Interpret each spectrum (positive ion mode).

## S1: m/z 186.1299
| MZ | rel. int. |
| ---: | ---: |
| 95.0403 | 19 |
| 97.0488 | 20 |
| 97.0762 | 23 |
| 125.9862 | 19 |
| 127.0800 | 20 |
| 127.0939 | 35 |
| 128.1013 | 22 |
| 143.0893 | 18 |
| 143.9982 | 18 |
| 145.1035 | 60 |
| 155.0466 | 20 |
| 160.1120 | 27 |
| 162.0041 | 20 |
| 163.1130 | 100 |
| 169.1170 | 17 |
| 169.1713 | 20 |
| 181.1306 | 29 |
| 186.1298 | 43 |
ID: Formula: undetermined. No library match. RT 3.9 min.

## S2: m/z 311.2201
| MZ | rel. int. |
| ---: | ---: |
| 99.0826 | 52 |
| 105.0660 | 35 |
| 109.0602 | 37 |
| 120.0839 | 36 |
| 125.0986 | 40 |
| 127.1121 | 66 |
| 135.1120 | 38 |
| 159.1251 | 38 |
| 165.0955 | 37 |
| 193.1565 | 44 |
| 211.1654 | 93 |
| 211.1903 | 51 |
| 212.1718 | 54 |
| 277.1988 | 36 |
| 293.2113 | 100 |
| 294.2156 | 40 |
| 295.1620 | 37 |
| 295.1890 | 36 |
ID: Ion formula C18H31O4+; adduct and structure open. A better scan would help confirm this. Some main peaks are unassigned, so the spectrum may be mixed. RT 4.0 min.

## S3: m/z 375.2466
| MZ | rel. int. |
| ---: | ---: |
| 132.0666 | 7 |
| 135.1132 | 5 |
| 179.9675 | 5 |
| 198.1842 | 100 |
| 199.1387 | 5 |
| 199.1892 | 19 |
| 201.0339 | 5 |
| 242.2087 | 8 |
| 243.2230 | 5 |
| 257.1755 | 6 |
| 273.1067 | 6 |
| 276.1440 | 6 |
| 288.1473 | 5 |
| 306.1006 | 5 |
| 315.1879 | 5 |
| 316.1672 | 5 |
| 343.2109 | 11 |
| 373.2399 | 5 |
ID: Tentative composition C18H35N2O6+. Confidence 0.57. RT 4.0 min.
Candidates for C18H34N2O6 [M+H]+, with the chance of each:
- CCCCCCCCCC(=O)NCCN(CCOCC(=O)O)CC(=O)O 0.38
- CCCCCCCCCC(=O)NCC[N+](CC[O-])(CC(=O)O)CC(=O)O 0.07
- CCCCCCCCCC(=O)NCC[N+](CCO)(CC(=O)[O-])CC(=O)O 0.04
- other 0.51
Annotated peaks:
- 135.1132: C5H15N2O2+
- 198.1842: C12H24NO+
- 257.1755: C14H25O4+
- 276.1440: C12H22NO6+ loss of C6H13N

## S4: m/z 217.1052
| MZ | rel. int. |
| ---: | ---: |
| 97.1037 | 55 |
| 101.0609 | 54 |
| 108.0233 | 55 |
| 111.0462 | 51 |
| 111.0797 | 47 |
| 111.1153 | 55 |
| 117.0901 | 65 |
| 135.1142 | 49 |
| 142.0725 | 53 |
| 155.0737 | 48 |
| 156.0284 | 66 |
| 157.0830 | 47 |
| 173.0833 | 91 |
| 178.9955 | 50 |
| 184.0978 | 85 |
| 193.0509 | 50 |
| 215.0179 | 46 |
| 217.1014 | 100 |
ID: Neutral losses: C2H5NO2 to 142.0725. Fragments with one fitting formula: 111.1153 C8H15+. Formula: undetermined. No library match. RT 4.0 min.

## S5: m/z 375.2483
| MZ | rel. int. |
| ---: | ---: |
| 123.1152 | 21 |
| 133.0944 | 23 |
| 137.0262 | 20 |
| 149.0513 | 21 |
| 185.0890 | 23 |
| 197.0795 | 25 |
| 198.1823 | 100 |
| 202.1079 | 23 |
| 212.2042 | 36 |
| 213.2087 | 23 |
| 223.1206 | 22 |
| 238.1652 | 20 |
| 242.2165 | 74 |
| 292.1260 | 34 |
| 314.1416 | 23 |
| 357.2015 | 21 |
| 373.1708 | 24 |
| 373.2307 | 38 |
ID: Tentative composition C18H35N2O6+. Some main peaks are unassigned, so the spectrum may be mixed. RT 4.0 min.

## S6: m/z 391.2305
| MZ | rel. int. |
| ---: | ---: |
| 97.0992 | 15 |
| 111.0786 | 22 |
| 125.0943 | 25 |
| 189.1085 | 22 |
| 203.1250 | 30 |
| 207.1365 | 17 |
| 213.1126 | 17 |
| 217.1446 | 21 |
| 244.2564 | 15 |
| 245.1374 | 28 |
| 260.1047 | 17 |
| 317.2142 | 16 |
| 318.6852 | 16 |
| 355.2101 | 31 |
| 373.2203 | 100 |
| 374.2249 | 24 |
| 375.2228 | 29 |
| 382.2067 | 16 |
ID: Tentative composition C20H33F2O5+. A better scan would help confirm this. RT 4.1 min.

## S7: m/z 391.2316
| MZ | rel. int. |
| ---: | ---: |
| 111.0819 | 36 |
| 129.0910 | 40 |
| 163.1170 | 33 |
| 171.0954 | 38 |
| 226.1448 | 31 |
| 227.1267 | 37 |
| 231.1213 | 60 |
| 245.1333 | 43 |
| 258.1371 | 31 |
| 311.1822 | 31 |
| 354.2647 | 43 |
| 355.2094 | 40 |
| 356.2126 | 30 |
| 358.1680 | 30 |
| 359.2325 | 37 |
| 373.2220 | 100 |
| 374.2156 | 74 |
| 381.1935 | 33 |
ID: Neutral losses: H2O to 373.2220, 2 H2O to 355.2094. Fragments with one fitting formula: 129.0910 C7H13O2+. Formula: undetermined. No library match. RT 4.1 min.

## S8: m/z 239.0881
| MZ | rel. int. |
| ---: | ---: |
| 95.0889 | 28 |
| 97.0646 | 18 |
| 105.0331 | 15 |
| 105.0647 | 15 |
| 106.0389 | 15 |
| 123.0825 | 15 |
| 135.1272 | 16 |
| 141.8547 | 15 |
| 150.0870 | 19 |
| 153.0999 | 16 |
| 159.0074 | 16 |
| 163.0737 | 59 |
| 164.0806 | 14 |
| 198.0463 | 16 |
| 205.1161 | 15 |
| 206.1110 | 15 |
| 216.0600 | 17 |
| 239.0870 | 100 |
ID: Fragments with one fitting formula: 105.0647 C3H9N2O2+. Formula: undetermined. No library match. RT 4.1 min.

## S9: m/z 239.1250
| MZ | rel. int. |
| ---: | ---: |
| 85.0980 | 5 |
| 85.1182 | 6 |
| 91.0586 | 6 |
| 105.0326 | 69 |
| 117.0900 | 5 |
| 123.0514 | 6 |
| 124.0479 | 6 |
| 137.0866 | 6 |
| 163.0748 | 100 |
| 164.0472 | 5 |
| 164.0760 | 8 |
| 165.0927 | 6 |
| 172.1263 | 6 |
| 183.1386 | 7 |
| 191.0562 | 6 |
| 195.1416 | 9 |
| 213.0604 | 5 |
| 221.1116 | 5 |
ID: Tentative composition C11H20NaO4+. This ion alone may not settle the call. RT 4.2 min.

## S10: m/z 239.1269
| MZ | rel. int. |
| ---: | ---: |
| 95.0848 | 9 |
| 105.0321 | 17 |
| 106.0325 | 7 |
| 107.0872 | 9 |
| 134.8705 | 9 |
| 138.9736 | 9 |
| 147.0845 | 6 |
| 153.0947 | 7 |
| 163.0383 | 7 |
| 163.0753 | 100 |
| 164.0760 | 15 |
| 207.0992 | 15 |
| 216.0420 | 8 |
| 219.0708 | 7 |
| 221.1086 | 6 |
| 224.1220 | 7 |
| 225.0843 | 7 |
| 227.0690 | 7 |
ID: C13H19O4+; most likely C13H18O4 as [M+H]+. No structure assigned. Confidence 0.82. RT 4.2 min.
Annotated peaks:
- 95.0848: C7H11+
- 105.0321: C7H5O+
- 163.0753: C10H11O2+ loss of C3H8O2

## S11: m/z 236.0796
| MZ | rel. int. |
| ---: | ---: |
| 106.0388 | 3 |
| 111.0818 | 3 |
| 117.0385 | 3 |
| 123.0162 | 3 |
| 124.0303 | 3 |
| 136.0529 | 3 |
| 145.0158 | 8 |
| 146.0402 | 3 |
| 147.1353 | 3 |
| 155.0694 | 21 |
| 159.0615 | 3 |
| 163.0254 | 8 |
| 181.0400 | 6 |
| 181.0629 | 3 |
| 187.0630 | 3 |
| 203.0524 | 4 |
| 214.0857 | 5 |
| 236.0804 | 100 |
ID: Neutral losses: C3H9NO2 to 145.0158. Formula: undetermined. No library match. RT 4.2 min.

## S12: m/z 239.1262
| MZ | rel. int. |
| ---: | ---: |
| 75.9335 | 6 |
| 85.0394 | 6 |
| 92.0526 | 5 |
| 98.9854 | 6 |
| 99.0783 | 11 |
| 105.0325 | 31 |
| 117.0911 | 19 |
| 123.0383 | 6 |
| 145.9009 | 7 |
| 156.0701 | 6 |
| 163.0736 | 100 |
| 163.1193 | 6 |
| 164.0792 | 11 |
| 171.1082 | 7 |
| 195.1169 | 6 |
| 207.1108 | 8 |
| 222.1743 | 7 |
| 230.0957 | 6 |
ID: C13H19O4+; most likely C13H18O4 as [M+H]+. No structure assigned. Some main peaks are unassigned, so the spectrum may be mixed. RT 4.3 min.

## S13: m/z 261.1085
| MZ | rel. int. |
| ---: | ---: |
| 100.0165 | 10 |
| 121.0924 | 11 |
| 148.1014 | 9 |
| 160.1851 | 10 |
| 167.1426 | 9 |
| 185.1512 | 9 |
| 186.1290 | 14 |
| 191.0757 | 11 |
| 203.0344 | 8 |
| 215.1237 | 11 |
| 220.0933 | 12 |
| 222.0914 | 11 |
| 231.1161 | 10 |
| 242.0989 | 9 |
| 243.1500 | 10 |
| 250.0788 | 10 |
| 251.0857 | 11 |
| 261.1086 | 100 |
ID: Ion formula C13H18NaO4+; adduct and structure open. This ion alone may not settle the call. RT 4.3 min.

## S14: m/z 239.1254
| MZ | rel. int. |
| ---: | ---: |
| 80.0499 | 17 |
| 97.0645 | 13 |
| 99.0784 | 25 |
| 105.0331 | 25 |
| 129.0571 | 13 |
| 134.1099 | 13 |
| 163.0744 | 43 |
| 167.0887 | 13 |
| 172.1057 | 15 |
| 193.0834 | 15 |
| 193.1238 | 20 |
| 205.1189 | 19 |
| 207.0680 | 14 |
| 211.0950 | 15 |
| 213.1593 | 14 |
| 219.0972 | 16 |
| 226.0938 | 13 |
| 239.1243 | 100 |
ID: Neutral losses: C2H4 to 211.0950, C2H6O to 193.0834. Fragments with one fitting formula: 80.0499 C5H6N+. Formula: undetermined. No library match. RT 4.3 min.

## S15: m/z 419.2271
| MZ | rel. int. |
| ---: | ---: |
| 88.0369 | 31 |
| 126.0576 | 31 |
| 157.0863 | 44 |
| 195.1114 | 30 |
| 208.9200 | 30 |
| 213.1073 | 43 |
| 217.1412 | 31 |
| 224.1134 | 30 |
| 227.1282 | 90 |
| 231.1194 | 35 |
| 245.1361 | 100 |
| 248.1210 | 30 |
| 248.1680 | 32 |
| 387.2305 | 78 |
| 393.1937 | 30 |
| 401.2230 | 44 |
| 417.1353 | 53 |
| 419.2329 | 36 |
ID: Tentative composition C20H35O9+. A better scan would help confirm this. Some main peaks are unassigned, so the spectrum may be mixed. RT 4.3 min.

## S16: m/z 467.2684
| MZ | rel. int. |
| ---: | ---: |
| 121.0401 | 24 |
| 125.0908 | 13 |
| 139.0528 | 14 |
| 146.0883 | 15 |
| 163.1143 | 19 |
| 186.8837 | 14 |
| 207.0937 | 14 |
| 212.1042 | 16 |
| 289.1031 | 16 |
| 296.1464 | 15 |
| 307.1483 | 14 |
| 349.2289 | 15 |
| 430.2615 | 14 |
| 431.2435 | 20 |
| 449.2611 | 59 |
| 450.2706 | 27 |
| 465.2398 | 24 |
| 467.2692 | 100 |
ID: Formula: undetermined. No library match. RT 4.3 min.

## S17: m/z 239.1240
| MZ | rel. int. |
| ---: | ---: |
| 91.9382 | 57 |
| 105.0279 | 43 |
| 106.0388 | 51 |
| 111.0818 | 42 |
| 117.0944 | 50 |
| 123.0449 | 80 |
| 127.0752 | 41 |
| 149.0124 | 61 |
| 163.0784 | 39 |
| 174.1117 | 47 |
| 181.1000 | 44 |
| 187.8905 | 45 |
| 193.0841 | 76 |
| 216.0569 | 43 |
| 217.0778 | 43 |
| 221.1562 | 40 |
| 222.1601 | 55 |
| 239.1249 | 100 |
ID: Tentative composition C11H20NaO4+. This ion alone may not settle the call. RT 4.3 min.

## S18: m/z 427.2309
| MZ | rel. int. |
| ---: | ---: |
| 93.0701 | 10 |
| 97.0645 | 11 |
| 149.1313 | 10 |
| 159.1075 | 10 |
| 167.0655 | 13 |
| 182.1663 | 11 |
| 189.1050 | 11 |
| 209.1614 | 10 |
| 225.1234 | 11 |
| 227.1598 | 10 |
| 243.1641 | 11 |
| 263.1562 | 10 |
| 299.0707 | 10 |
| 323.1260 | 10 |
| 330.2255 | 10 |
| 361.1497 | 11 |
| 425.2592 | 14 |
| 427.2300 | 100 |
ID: Tentative composition C20H36NaO8+. This ion alone may not settle the call. RT 4.3 min.

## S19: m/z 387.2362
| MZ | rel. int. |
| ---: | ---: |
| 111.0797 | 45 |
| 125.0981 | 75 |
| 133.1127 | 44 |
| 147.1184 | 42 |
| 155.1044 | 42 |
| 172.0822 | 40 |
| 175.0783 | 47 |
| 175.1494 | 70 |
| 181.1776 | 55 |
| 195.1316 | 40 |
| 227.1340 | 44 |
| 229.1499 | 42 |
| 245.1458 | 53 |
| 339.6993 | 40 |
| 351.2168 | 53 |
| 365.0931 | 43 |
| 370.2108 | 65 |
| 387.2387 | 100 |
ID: Tentative composition C20H35O7+. This ion alone may not settle the call. Some main peaks are unassigned, so the spectrum may be mixed. RT 4.3 min.

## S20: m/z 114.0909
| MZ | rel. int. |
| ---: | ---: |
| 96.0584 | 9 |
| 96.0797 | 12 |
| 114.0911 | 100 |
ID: C6H12NO+; most likely C6H11NO as [M+H]+. No structure assigned. A better scan would help confirm this. Confidence 0.83. RT 4.4 min.
Candidates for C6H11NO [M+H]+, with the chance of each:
- 8-oxa-3-azabicyclo[3.2.1]octane, C1CC2CNCC1O2 0.16
- 4-aminocyclohex-3-en-1-ol, NC1=CCC(O)CC1 0.07
- 3-aminocyclohex-3-en-1-ol, NC1=CCCC(O)C1 0.03
- other 0.74
Annotated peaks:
- 96.0797: C6H10N+ loss of H2O
- 114.0911: C6H12NO+ (precursor)

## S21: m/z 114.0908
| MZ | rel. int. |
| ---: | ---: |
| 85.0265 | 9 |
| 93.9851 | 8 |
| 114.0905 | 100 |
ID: Tentative composition C6H12NO+. A better scan would help confirm this. RT 4.4 min.

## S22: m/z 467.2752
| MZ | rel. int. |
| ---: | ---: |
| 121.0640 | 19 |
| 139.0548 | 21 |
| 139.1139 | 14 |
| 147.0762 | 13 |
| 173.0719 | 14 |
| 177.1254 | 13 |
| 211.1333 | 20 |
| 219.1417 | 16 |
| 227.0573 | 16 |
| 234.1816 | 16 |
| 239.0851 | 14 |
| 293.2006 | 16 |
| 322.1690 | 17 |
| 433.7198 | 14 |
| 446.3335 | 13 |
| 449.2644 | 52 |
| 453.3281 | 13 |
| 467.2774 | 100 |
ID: Neutral losses: H2O to 449.2644. Formula: undetermined. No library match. RT 4.4 min.

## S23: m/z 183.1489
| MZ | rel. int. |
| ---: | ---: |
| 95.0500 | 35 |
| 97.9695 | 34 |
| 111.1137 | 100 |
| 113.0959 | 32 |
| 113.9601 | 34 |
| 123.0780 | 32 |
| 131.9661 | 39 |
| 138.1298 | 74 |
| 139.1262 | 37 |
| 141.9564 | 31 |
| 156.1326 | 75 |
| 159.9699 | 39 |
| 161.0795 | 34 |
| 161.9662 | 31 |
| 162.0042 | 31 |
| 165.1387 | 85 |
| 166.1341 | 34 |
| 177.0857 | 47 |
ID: Tentative composition C10H19N2O+. Some main peaks are unassigned, so the spectrum may be mixed. RT 4.4 min.

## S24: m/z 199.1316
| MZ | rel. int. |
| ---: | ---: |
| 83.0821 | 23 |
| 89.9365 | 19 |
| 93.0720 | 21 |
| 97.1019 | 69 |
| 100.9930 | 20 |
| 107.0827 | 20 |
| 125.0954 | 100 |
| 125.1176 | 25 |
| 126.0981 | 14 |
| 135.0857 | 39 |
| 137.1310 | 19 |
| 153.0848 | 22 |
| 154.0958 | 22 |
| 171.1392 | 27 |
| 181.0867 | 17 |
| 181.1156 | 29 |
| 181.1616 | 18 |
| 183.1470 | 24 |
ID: C11H19O3+; most likely C11H18O3 as [M+H]+. No structure assigned. Some main peaks are unassigned, so the spectrum may be mixed. RT 4.5 min.

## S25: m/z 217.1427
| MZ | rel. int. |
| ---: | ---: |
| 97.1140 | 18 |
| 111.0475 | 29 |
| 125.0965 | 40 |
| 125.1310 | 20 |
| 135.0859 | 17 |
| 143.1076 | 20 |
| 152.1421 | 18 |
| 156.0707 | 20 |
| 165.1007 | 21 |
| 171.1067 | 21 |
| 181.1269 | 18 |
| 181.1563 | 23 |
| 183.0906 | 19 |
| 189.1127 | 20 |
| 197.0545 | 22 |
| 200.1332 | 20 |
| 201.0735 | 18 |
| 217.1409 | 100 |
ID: Neutral losses: C2H4 to 189.1127. Fragments with one fitting formula: 125.1310 C9H17+, 125.0965 C8H13O+. Formula: undetermined. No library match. RT 4.5 min.

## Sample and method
Organism or sample type: Homo sapiens
MS platform: maXis
Preparation in this study: Moist swabs (50% ethanol) extracted in ethanol-water 1:1; reverse phase C18 LC, positive electrospray on a maXis Impact HD QTOF; amitriptyline as internal standard.
Extract: ethanol-water (1:1)
Material: skin swab, index finger
Clinical group: healthy
Method: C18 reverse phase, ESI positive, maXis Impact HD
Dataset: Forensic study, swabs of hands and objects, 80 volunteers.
